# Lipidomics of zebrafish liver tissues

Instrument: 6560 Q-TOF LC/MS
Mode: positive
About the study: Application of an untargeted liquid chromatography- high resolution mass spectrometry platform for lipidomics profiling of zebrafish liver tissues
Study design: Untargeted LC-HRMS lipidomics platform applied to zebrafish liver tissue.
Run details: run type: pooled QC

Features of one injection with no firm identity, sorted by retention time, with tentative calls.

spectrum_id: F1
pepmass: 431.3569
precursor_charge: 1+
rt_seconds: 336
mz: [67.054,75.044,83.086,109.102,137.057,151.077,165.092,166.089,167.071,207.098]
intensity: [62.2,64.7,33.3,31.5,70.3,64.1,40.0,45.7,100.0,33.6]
Best ion formula, uncertain: C28H47O3+.

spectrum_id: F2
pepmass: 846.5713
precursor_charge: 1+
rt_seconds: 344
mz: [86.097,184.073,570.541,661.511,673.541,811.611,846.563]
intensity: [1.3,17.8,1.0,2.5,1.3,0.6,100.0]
ann: ["C5H12N+","C5H15NO4P+",null,null,"C42H73O6+",null,"precursor"]
Best ion formula, uncertain: C48H81NO9P+. Estimated probability 0.79.

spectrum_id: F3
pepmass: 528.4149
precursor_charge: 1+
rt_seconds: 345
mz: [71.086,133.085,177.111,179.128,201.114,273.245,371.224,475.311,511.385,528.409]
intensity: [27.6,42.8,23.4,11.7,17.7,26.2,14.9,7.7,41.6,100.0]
ann: ["C5H11+","C6H13O3+",null,"C8H19O4+","C13H15NO+•","C19H31N+•",null,null,"C26H55O9+","precursor"]
Best ion formula, uncertain: C26H58NO9+. Class: Organooxygen compounds. Estimated probability 0.82.

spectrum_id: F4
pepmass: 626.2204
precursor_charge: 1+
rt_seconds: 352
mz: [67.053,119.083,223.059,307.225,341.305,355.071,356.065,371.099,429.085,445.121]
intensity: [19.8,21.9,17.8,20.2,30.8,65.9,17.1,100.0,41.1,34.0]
No confident formula. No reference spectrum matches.

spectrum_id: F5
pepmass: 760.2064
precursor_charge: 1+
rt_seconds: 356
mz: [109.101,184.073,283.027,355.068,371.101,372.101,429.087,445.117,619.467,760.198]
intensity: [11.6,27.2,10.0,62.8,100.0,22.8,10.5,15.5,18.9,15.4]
Reads as siloxane background ion. Estimated probability 0.95.

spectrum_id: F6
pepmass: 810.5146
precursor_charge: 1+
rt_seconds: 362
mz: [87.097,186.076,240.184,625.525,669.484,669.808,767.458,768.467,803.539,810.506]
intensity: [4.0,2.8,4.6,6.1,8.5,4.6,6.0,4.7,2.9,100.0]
ann: [null,"C8H12NO4+",null,null,"C43H66NaO4+",null,"C43H69NaO8P+","C43H70NaO8P+•",null,"precursor"]
Ion C45H74NNaO8P+, likely [M+Na]+ of C45H74NO8P; structure open. A better scan would help confirm this. Estimated probability 0.88.

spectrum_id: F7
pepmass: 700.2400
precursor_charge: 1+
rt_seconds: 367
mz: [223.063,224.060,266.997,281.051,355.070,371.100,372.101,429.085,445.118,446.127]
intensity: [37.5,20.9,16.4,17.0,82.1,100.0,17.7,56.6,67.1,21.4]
No confident formula. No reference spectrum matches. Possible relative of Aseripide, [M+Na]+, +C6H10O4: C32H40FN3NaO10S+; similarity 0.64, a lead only.

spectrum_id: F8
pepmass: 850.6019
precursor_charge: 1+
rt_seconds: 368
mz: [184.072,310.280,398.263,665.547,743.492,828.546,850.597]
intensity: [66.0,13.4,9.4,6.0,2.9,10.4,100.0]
ann: ["C5H15NO4P+",null,"C22H38O6+•",null,null,null,"precursor"]
Likely the lipid PC 40:6;O (C48H84NO9P, [M+H]+). Estimated probability 0.82.

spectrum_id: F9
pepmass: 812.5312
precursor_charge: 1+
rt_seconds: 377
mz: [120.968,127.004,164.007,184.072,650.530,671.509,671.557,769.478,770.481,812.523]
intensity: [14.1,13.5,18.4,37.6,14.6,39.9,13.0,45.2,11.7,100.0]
ann: ["C2H2O4P+",null,"C2H8NNaO4P+",null,null,null,null,"C43H71NaO8P+",null,"precursor"]
Best ion formula, uncertain: C45H76NNaO8P+. Estimated probability 0.83.

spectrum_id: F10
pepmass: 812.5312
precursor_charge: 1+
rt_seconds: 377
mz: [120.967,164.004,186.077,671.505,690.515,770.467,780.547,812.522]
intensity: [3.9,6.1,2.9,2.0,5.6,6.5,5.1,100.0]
Best ion formula, uncertain: C45H76NNaO8P+. A better scan would help confirm this.

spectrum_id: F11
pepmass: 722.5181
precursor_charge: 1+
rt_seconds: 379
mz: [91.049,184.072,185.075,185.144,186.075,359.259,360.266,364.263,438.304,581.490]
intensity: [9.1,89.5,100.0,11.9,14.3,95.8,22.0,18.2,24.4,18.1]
ann: [null,"C9H12O4+•",null,null,null,"C23H35O3+",null,null,null,null]
Composition C41H73NO7P+; not identified further. Class: Glycerophospholipids. A better scan would help confirm this. Estimated probability 0.98.

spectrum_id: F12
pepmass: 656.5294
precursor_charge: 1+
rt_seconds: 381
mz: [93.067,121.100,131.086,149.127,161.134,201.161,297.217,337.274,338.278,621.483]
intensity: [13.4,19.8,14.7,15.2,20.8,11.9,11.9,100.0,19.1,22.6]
ann: [null,"C9H13+","C10H11+",null,null,null,null,"C21H37O3+",null,"C41H65O4+"]
Ion C41H70NO5+, likely [M+NH4]+ of C41H66O5; structure open. Estimated probability 0.85.

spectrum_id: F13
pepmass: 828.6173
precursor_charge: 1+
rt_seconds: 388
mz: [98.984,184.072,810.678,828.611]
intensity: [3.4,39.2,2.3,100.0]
ann: ["H4O4P+","C5H15NO4P+",null,"precursor"]
Ion C46H87NO9P+, likely [M+H]+ of C46H86NO9P; structure open. Class: Glycerophospholipids. Estimated probability 0.82.

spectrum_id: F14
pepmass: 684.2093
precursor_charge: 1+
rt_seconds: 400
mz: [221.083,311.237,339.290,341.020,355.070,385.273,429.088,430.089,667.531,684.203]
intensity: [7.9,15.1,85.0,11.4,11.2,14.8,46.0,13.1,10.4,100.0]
Reads as siloxane background ion. A better scan would help confirm this. Estimated probability 0.93.

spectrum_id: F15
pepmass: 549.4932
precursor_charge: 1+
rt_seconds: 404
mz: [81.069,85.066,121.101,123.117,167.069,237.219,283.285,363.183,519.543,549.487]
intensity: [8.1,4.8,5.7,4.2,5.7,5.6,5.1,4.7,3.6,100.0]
Composition C35H65O4+; not identified further. A better scan would help confirm this.

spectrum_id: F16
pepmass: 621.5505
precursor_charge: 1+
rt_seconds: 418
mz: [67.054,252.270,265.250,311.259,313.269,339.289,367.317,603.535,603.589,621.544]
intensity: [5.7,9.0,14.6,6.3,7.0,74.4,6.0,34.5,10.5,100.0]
ann: ["C5H7+",null,null,"C19H35O3+",null,"C21H39O3+",null,"C39H71O4+",null,"precursor"]
Ion C39H73O5+, likely [M+H]+ of C39H72O5; structure open. A better scan would help confirm this. Estimated probability 0.71.

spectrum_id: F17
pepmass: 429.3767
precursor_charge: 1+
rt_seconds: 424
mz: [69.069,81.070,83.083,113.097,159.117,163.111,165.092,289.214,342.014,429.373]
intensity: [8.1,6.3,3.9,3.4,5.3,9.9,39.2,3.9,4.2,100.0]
Composition C29H49O2+; not identified further. A better scan would help confirm this.

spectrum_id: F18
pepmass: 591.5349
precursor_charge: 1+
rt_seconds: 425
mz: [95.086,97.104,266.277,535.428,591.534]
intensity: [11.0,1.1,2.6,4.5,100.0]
ann: ["C7H11+",null,null,null,"precursor"]
Best ion formula, uncertain: C36H72NaO4+. Class: Glycerolipids. Estimated probability 0.71.

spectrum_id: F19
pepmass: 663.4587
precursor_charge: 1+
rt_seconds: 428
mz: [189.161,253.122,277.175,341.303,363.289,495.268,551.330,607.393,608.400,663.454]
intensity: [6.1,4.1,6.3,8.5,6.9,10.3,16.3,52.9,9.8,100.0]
ann: [null,null,null,null,null,"C30H40O4P+","C34H48O4P+","C38H56O4P+","C38H57O4P+•","precursor"]
Likely Tris(2,4-di-tert-butylphenyl)phosphate, CC(C)(C)c1ccc(OP(=O)(Oc2ccc(C(C)(C)C)cc2C(C)(C)C)Oc2ccc(C(C)(C)C)cc2C(C)(C)C)c(C(C)(C)C)c1 (C42H63O4P, [M+H]+). Estimated probability 0.83.
Structure candidates for C42H63O4P [M+H]+, most likely first: Tris(2,4-di-tert-butylphenyl)phosphate, CC(C)(C)c1ccc(OP(=O)(Oc2ccc(C(C)(C)C)cc2C(C)(C)C)Oc2ccc(C(C)(C)C)cc2C(C)(C)C)c(C(C)(C)C)c1 (83%); none of these (17%)

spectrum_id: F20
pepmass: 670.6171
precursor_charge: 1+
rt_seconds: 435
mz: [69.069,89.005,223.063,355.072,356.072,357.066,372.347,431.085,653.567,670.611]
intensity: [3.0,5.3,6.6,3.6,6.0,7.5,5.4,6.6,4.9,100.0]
Composition C42H81NNaO3+; not identified further. Another ion of the same compound would help confirm this.

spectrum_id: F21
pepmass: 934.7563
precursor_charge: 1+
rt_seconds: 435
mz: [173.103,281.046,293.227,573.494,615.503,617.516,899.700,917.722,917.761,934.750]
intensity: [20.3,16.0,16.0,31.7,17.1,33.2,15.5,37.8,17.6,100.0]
ann: [null,null,"C22H29+",null,null,"C39H69O5+",null,"C57H98NaO7+",null,"precursor"]
Best ion formula, uncertain: C57H101NNaO7+. Another ion of the same compound would help confirm this. Estimated probability 0.66.

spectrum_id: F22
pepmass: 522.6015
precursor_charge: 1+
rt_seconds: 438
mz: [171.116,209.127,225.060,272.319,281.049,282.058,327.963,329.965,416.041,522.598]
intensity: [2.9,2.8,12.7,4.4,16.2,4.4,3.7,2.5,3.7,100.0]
Best ion formula, uncertain: C36H76N+.

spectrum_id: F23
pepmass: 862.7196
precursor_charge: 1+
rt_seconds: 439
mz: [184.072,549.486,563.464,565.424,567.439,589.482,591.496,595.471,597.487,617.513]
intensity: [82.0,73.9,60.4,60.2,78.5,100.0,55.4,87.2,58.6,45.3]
No confident formula. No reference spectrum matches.

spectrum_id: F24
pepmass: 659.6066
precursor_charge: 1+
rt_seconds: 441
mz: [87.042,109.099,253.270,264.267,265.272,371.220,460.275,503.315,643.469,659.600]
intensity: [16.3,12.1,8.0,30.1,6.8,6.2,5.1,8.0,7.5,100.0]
Best ion formula, uncertain: C43H79O4+. A better scan would help confirm this.

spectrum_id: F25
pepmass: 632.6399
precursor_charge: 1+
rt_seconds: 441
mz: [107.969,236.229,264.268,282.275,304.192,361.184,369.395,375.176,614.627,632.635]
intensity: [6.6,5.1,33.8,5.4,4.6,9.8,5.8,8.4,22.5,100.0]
Best ion formula, uncertain: C42H82NO2+.

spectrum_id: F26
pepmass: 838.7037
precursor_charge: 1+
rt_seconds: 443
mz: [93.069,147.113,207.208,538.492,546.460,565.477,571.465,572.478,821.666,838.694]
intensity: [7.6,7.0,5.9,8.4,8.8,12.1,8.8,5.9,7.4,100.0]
ann: ["C7H9+",null,null,null,null,null,null,"C37H64O4+•","C53H89O6+","precursor"]
Best ion formula, uncertain: C53H92NO6+. A better scan would help confirm this. Estimated probability 0.72.

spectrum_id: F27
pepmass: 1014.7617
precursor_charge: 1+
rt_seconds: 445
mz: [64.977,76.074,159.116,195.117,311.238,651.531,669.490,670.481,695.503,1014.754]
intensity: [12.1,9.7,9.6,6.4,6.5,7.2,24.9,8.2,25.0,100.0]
ann: [null,null,"C12H15+","C15H15+","C22H31O+","C43H71O4+",null,"C44H64NO4+","C47H67O4+","precursor"]
Best ion formula, uncertain: C67H100NO6+. Estimated probability 0.58.

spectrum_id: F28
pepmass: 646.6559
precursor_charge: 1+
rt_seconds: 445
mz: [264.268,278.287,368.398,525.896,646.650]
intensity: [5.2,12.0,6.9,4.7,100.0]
Best ion formula, uncertain: C43H84NO2+. A better scan would help confirm this.

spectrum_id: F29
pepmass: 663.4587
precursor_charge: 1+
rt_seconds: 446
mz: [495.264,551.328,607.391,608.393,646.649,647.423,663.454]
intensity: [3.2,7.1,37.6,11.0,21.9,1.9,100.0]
ann: ["C30H40O4P+","C34H48O4P+","C38H56O4P+",null,null,"C41H60O4P+","precursor"]
Likely Tris(2,4-di-tert-butylphenyl)phosphate, CC(C)(C)c1ccc(OP(=O)(Oc2ccc(C(C)(C)C)cc2C(C)(C)C)Oc2ccc(C(C)(C)C)cc2C(C)(C)C)c(C(C)(C)C)c1 (C42H63O4P, [M+H]+). Estimated probability 0.83.
Structure candidates for C42H63O4P [M+H]+, most likely first: Tris(2,4-di-tert-butylphenyl)phosphate, CC(C)(C)c1ccc(OP(=O)(Oc2ccc(C(C)(C)C)cc2C(C)(C)C)Oc2ccc(C(C)(C)C)cc2C(C)(C)C)c(C(C)(C)C)c1 (83%); none of these (17%)

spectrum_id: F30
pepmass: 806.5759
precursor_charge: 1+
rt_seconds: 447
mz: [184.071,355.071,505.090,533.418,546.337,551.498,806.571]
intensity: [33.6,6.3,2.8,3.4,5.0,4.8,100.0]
Best ion formula, uncertain: C46H81NO8P+. A better scan would help confirm this.

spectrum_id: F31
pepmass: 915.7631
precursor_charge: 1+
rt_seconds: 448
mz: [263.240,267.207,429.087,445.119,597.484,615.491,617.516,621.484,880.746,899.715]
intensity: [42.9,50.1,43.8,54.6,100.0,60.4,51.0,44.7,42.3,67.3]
No confident formula. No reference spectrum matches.

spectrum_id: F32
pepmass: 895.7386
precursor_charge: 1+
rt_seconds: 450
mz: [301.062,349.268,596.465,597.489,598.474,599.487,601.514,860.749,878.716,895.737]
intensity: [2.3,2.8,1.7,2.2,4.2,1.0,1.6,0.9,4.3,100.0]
Best ion formula, uncertain: C55H100NaO7+. Another ion of the same compound would help confirm this.

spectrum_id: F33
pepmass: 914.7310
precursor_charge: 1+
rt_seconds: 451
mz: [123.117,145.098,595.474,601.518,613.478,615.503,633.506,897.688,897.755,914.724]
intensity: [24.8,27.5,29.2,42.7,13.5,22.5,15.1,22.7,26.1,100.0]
ann: ["C9H15+",null,null,"C39H69O4+","C39H65O5+","C42H65NO2+•","C39H69O6+",null,null,"precursor"]
Best ion formula, uncertain: C59H96NO6+. Estimated probability 0.84.

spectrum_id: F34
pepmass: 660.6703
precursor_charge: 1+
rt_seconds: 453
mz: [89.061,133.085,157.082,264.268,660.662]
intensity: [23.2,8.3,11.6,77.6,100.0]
ann: [null,null,null,"C18H34N+","precursor"]
Tentatively the lipid Cer 44:1;O2 (C44H87NO3, [M+H-H2O]+). Estimated probability 0.65.
